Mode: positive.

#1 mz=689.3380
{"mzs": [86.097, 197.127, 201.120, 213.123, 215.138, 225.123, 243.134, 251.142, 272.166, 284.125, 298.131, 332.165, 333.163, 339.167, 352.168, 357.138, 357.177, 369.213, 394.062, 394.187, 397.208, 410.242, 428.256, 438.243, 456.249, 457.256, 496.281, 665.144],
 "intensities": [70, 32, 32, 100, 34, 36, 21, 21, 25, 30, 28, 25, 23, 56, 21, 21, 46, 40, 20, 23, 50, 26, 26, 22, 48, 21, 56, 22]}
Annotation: By mass alone: 86.097 C5H12N+. Often a marker: 86.097 (leucine or isoleucine immonium); isomers are possible. No confident formula. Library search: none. Retention time: 2.8 min.

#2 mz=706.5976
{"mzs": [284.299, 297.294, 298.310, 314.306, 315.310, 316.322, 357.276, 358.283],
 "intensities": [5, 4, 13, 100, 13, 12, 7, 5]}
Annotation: Ion formula probably C43H80NO6+. Retention time: 6.0 min.
Annotated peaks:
- m/z 316.322 C19H42NO2+
- m/z 314.306 C19H40NO2+
- m/z 298.310 C19H40NO+

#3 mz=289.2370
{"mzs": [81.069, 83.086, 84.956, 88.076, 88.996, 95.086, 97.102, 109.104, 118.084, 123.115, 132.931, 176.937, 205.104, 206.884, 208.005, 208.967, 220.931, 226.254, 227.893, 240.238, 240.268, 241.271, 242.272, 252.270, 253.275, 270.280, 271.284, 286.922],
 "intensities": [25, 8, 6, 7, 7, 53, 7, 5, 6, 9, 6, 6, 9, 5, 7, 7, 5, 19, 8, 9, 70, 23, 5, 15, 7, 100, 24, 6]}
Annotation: Ion formula probably C16H33O4+. Some main peaks are unassigned, so the spectrum may be mixed. Retention time: 5.2 min.

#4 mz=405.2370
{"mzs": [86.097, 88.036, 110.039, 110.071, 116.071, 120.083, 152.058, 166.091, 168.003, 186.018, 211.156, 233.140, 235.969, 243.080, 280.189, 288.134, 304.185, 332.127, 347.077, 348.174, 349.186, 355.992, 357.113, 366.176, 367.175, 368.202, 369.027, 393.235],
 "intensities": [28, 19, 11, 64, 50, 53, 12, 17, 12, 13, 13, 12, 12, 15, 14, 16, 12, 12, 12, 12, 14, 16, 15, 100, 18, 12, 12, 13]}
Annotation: By mass alone: 116.071 C5H10NO2+, 86.097 C5H12N+. Often a marker: 86.097 (leucine or isoleucine immonium); isomers are possible. No confident formula. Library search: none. Retention time: 2.9 min.

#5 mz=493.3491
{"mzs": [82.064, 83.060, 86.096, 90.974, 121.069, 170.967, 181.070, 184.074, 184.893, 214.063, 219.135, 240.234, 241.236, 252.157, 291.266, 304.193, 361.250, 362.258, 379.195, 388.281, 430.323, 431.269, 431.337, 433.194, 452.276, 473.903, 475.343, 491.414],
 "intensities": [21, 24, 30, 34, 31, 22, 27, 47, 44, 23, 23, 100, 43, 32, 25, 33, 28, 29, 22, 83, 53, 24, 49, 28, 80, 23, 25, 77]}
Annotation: By mass alone: 86.096 C5H12N+, 83.060 C4H7N2+. No confident formula. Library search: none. Retention time: 6.9 min.

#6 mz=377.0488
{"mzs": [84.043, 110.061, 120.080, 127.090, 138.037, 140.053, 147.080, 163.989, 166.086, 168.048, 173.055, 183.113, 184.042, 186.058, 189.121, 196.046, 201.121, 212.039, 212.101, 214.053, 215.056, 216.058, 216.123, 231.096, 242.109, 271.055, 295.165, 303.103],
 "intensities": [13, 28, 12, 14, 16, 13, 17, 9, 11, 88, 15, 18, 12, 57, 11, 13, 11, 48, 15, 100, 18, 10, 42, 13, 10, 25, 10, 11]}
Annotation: By mass alone: 173.055 C6H9N2O4+. No confident formula. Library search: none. Retention time: 1.2 min.

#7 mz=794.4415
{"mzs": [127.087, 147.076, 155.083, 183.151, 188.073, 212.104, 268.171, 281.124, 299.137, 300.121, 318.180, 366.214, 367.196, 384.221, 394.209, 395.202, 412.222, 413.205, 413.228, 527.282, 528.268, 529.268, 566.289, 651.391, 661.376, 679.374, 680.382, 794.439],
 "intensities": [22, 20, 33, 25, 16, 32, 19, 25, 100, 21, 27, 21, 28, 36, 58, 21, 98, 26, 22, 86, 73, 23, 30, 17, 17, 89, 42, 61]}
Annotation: By mass alone: 147.076 C5H11N2O3+, 127.087 C6H11N2O+. No confident formula. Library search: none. Retention time: 2.6 min.

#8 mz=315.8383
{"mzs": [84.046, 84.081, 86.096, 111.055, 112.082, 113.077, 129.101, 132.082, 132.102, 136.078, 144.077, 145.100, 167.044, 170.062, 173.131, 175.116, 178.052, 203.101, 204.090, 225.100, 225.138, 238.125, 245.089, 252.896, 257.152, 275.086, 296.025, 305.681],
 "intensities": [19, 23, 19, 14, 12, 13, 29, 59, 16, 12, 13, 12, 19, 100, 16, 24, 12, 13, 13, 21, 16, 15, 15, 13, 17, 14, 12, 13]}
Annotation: By mass alone: 111.055 C5H7N2O+, 86.096 C5H12N+, 84.081 C5H10N+. Often a marker: 86.096 (leucine or isoleucine immonium), 84.081 (lysine or pipecolate immonium); isomers are possible. No confident formula. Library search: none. Retention time: 2.0 min.

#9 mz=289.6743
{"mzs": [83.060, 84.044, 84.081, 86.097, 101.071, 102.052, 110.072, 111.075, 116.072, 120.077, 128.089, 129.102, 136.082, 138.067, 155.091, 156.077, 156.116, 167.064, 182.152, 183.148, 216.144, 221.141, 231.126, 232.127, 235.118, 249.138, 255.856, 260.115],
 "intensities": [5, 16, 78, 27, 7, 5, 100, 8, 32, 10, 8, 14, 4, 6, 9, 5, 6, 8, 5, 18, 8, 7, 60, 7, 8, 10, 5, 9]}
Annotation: By mass alone: 86.097 C5H12N+, 84.081 C5H10N+. Often a marker: 86.097 (leucine or isoleucine immonium), 84.081 (lysine or pipecolate immonium); isomers are possible. No confident formula. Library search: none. Retention time: 2.2 min.

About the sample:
Sample origin: Bacteroides salyersiae
Mass spectrometer: maXis
This injection: medium: fecal culture medium with bile salts; method: polar C18 reverse phase, positive ESI, maXis Q-ToF; extract: methanol; strain: Bacteroides salyersiae CL02T12C01; material: bacterial culture; time: 72 h anaerobic incubation
Study: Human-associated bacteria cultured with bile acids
